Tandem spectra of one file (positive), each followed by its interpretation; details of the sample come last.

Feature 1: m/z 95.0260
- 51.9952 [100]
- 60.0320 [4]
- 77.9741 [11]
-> Best ion formula, uncertain: C4H8K+. This ion alone may not settle the call. Some main peaks are unassigned, so the spectrum may be mixed. tR 2.3 min.

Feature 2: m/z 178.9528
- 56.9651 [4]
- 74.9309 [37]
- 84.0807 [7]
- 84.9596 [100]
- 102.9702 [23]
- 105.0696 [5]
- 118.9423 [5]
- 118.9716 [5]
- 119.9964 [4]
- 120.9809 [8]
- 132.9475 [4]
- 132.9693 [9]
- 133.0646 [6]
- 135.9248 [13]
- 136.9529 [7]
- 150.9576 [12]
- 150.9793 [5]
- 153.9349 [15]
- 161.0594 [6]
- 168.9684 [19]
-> Reads as inorganic or metal-containing ion. tR 2.2 min.

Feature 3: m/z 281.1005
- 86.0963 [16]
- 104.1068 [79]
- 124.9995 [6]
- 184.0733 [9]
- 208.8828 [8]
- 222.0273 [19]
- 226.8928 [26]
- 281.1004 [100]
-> Losses from the precursor: C3H9N to 222.0273. Fragments with one fitting formula: 104.1068 C5H14NO+, 86.0963 C5H12N+. tR 2.2 min.

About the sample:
Source: Homo sapiens
Sample: method: LC-MS/MS positive, data-dependent MS2 setting IE2; material: serum
Project: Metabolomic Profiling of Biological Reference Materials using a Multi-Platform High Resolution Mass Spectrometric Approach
Keywords: Metabolomics, Biofluid
Accession: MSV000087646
